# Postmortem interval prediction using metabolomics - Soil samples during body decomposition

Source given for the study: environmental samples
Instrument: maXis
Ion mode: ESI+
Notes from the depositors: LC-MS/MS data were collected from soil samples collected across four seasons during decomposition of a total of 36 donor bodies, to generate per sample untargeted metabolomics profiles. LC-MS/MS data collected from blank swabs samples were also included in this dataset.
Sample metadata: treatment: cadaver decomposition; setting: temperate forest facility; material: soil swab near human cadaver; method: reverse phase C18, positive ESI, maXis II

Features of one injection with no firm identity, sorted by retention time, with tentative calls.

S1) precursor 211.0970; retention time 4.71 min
211.0963 (0.17) (C11H15O4+ (precursor))
195.8736 (0.07)
195.1383 (0.06)
156.0952 (0.06)
153.0931 (0.10)
150.0647 (0.22)
149.0605 (1.00) (C9H9O2+ loss of C2H6O2)
149.0150 (0.10)
148.8744 (0.08)
106.0351 (0.13)
105.0296 (0.08)
95.0883 (0.07)
Result: [M+H]+ of C11H14O4; best candidate, uncertain: 2-(2-Hydroxyethoxy)ethyl benzoate, O=C(OCCOCCO)c1ccccc1. Class: Benzene and substituted derivatives. This scan alone may not settle the call. (p = 0.69).
Possible structures for C11H14O4 [M+H]+ (probability): 2-(2-Hydroxyethoxy)ethyl benzoate, O=C(OCCOCCO)c1ccccc1, p=0.69; none of these, p=0.31

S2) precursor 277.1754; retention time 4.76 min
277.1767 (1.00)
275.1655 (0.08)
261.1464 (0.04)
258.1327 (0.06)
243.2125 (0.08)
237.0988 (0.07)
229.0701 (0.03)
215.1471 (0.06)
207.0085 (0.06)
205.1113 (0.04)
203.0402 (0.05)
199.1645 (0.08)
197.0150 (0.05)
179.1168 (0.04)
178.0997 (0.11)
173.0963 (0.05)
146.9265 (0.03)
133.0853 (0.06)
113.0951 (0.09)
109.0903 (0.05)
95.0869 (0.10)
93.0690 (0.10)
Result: Ion formula probably C15H26NaO3+.

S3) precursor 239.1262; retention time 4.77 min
239.1253 (0.08) (C13H19O4+ (precursor))
223.1669 (0.13)
221.1523 (0.07)
220.1325 (0.04)
215.0175 (0.05)
205.1470 (0.04)
200.0453 (0.06)
195.1104 (0.05)
179.1138 (0.08)
175.1381 (0.03)
164.0838 (0.09)
163.0742 (1.00) (C10H11O2+ loss of C3H8O2)
163.0429 (0.06)
155.0088 (0.04)
125.0890 (0.06)
117.0763 (0.05)
106.0351 (0.05)
105.0318 (0.22) (C7H5O+)
95.0861 (0.16) (C7H11+)
Result: C13H19O4+; most likely C13H18O4 as [M+H]+. No structure assigned. Class: Benzene and substituted derivatives. This scan alone may not settle the call. (p = 0.91).
Possible structures for C13H18O4 [M+H]+ (probability): 1-(2-hydroxypropoxy)propan-2-yl benzoate, CC(O)COCC(C)OC(=O)c1ccccc1, p=0.17; 1-(1-hydroxypropan-2-yloxy)propan-2-yl benzoate, CC(CO)OCC(C)OC(=O)c1ccccc1, p=0.08; 2-(2-hydroxypropoxy)propyl benzoate, CC(O)COC(C)COC(=O)c1ccccc1, p=0.08; 3-(3-hydroxypropoxy)propyl benzoate, O=C(OCCCOCCCO)c1ccccc1, p=0.05; 2-(1-hydroxypropan-2-yloxy)propyl benzoate, CC(CO)OC(C)COC(=O)c1ccccc1, p=0.04; none of these, p=0.58
